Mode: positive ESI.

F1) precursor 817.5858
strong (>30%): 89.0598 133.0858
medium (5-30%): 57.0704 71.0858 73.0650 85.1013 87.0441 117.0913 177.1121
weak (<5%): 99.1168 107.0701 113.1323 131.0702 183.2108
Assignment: Best ion formula, uncertain: C41H85O15+. Likely class: Organooxygen compounds. Estimated probability 0.80. RT 431 s.
Fragment ions: 57.0704: C4H9+ | 71.0858: C5H11+ | 73.0650: C4H9O+ | 85.1013: C6H13+ | 87.0441: C4H7O2+ | 89.0598: C4H9O2+ | 117.0913: C6H13O2+ | 131.0702: C6H11O3+ | 133.0858: C6H13O3+ | 177.1121: C8H17O4+

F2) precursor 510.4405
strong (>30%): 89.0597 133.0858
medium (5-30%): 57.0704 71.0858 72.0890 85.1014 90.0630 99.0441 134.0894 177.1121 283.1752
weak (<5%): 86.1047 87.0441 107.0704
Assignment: By mass alone: 133.0858 C6H13O3+, 99.0441 C5H7O2+, 89.0597 C4H9O2+, 85.1014 C6H13+, 71.0858 C5H11+, 57.0704 C4H9+. Commonly read as 133.0858 (polyethylene glycol unit), 89.0597 (polyethylene glycol unit), though other structures fit. No formula scored well. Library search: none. RT 446 s.

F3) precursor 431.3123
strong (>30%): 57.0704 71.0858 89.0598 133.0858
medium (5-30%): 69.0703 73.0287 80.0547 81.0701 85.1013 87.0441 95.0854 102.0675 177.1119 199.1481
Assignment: Best ion formula, uncertain: C25H44NaO4+. This ion alone may not settle the call. Estimated probability 0.52. RT 429 s.
Fragment ions: 57.0704: C4H9+ | 69.0703: C5H9+ | 71.0858: C5H11+ | 73.0287: C3H5O2+ | 81.0701: C6H9+ | 85.1013: C6H13+ | 87.0441: C4H7O2+ | 95.0854: C7H11+ | 199.1481: C15H19+

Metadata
Source given for the study: environmental samples
Instrument: Q Exactive
Study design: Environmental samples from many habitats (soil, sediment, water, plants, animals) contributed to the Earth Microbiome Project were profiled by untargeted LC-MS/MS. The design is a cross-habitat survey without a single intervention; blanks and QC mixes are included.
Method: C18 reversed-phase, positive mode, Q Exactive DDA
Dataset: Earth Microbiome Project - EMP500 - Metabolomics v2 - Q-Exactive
